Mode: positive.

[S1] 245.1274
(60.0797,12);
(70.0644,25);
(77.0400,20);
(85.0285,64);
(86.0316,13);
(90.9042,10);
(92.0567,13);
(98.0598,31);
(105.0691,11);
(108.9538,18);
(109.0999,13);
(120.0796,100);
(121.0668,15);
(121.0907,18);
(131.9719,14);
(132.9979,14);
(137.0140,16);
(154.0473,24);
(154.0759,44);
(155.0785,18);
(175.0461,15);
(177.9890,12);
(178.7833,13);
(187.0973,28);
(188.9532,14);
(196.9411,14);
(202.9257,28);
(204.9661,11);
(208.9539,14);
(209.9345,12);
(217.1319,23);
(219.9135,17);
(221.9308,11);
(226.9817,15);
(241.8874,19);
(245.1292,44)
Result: Ion formula probably C14H17N2O2+. Much of the strong signal is not assigned to this ion. Eluted at 124 s.

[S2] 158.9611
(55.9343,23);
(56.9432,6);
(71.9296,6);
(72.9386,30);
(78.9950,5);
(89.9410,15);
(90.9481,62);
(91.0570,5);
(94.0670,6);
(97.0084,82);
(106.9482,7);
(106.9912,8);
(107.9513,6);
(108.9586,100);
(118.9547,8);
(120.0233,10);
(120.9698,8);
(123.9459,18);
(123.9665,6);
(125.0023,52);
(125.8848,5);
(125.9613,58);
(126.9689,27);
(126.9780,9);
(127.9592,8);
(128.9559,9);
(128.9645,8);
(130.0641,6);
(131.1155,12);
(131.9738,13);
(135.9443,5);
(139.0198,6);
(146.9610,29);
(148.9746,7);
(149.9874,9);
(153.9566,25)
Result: Reads as inorganic or metal-containing ion. Confidence 0.80. Eluted at 127 s.

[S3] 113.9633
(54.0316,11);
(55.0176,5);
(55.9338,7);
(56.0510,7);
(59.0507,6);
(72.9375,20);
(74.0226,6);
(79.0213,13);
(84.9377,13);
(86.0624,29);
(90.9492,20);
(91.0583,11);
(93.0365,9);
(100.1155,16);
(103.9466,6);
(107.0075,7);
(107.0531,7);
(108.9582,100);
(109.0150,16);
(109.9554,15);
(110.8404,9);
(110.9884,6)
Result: Reads as inorganic or metal-containing ion. A better scan would help confirm this. Confidence 0.77. Eluted at 131 s.

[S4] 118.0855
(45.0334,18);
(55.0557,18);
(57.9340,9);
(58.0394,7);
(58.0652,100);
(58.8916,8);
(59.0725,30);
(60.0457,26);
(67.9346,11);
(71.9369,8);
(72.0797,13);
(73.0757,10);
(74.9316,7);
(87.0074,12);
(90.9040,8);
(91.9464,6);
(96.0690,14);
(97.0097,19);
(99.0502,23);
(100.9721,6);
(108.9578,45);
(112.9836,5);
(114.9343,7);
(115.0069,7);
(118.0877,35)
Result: Ion formula probably C5H12NO2+. Eluted at 132 s.

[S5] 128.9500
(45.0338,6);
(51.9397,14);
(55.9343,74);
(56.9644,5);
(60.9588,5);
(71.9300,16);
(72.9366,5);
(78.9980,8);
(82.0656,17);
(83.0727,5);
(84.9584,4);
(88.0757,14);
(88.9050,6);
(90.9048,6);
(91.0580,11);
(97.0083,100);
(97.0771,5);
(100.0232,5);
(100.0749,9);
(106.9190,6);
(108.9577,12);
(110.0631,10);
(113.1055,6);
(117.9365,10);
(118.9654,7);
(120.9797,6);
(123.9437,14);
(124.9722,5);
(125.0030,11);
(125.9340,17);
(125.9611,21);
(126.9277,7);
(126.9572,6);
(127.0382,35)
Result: Ion formula probably C2H3Cl2O2+. Much of the strong signal is not assigned to this ion. Eluted at 132 s.

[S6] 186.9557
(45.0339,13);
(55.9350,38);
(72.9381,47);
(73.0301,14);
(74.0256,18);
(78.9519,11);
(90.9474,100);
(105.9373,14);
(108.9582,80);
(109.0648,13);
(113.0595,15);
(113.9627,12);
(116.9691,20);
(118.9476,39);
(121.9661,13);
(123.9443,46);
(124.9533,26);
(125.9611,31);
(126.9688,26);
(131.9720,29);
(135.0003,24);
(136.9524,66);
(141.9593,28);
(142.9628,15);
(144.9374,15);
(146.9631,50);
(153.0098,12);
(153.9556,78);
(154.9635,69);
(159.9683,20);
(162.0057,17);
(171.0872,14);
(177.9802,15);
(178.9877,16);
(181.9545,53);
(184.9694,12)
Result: Reads as inorganic or metal-containing ion. Confidence 0.80. Eluted at 140 s.

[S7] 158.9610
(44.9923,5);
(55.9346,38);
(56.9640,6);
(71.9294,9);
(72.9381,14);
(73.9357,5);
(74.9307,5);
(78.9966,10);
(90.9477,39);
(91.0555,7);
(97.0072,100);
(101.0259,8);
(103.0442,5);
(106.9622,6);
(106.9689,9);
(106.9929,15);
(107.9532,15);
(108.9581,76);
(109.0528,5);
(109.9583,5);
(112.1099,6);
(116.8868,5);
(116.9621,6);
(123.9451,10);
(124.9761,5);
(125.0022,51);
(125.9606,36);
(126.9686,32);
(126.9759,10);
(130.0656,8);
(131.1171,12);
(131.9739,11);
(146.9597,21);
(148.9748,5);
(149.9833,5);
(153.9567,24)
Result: Reads as inorganic or metal-containing ion. Confidence 0.80. Eluted at 149 s.

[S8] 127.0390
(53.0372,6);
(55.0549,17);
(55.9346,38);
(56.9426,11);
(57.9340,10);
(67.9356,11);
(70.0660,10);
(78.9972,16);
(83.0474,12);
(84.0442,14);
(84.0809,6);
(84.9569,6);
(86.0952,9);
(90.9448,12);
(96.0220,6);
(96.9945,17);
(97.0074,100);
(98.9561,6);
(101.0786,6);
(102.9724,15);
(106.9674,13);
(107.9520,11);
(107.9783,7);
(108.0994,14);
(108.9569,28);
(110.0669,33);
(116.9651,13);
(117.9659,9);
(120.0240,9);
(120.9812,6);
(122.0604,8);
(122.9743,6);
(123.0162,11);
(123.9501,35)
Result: Ion formula probably C6H7O3+. This spectrum alone may not be enough to confirm it. Much of the strong signal is not assigned to this ion. Eluted at 158 s.

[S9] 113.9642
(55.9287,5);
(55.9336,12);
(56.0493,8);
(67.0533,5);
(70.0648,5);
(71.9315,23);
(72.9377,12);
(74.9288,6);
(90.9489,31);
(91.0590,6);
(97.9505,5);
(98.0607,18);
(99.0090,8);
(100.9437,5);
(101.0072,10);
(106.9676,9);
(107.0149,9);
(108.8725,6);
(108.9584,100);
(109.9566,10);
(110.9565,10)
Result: Reads as inorganic or metal-containing ion. Confidence 0.80. Eluted at 164 s.

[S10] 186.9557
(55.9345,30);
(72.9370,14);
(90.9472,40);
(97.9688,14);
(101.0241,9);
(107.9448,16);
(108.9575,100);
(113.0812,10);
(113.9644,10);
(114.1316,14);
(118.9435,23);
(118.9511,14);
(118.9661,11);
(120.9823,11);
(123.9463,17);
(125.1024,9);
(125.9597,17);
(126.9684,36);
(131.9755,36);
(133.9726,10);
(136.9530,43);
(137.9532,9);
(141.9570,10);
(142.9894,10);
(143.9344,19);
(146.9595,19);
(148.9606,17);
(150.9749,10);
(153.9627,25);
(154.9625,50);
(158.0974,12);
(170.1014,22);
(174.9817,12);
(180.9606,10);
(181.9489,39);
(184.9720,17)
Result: Reads as inorganic or metal-containing ion. Confidence 0.80. Eluted at 166 s.

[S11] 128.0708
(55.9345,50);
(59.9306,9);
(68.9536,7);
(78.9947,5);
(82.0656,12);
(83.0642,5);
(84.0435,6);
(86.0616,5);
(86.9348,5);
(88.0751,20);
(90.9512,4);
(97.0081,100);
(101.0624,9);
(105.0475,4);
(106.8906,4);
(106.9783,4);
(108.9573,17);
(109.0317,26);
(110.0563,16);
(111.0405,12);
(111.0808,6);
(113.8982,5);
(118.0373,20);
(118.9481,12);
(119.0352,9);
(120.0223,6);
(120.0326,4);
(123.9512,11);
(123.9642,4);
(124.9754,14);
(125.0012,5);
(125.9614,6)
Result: Ion formula probably C6H10NO2+. Much of the strong signal is not assigned to this ion. Eluted at 167 s.

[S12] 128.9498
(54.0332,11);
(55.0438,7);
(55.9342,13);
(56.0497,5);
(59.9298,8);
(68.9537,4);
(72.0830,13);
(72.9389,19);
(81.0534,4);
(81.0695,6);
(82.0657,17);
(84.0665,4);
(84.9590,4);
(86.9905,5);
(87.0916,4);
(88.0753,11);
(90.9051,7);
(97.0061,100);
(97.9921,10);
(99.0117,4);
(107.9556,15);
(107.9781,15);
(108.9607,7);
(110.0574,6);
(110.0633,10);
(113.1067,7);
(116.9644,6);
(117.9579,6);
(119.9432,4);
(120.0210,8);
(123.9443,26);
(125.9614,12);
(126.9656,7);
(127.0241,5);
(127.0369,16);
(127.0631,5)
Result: Ion formula probably C2H3Cl2O2+. A better scan would help confirm this. Much of the strong signal is not assigned to this ion. Eluted at 170 s.

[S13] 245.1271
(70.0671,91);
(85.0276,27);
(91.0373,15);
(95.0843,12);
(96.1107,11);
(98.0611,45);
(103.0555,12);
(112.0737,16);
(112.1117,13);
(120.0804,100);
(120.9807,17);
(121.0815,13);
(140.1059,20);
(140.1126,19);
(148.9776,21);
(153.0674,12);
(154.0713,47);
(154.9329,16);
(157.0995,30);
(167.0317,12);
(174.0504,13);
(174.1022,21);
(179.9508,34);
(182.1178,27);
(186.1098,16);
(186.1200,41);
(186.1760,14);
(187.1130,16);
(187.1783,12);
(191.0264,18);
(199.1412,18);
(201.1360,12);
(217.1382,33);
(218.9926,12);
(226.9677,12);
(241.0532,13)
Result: Low-mass fragments fit 174.1022 C10H12N3+, 120.0804 C8H10N+, 85.0276 C4H5O2+. Commonly read as 120.0804 (phenylalanine immonium), though other structures fit. Eluted at 172 s.

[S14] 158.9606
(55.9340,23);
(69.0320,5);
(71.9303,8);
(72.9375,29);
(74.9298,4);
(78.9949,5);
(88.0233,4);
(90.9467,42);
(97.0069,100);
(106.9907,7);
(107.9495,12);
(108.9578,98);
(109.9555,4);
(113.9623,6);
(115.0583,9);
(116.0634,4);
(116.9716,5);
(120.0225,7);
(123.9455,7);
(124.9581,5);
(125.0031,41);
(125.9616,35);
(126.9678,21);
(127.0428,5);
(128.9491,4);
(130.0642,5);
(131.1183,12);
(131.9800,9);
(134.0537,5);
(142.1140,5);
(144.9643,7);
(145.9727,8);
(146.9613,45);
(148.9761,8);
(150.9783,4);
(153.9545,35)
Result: Reads as inorganic or metal-containing ion. Confidence 0.80. Eluted at 185 s.

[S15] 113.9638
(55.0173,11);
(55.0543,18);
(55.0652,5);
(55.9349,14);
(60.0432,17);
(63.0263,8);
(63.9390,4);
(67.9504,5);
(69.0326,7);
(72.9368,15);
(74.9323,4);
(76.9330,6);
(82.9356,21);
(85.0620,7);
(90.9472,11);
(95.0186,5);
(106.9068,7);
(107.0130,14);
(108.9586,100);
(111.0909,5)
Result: Reads as inorganic or metal-containing ion. A better scan would help confirm this. Confidence 0.78. Eluted at 188 s.

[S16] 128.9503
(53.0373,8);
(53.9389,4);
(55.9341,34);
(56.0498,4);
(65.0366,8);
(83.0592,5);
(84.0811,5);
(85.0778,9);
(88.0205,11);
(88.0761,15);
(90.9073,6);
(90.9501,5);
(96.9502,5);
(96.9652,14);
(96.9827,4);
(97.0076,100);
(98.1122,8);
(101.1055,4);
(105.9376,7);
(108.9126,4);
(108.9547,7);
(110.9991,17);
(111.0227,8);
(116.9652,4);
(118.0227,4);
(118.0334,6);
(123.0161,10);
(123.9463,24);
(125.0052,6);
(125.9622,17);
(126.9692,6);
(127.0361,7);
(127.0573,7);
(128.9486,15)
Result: Ion formula probably C2H3Cl2O2+. Much of the strong signal is not assigned to this ion. Eluted at 190 s.

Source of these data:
Sample origin: Dictyotales
Acquired on: UHPLC-ESI-MS qTof
Study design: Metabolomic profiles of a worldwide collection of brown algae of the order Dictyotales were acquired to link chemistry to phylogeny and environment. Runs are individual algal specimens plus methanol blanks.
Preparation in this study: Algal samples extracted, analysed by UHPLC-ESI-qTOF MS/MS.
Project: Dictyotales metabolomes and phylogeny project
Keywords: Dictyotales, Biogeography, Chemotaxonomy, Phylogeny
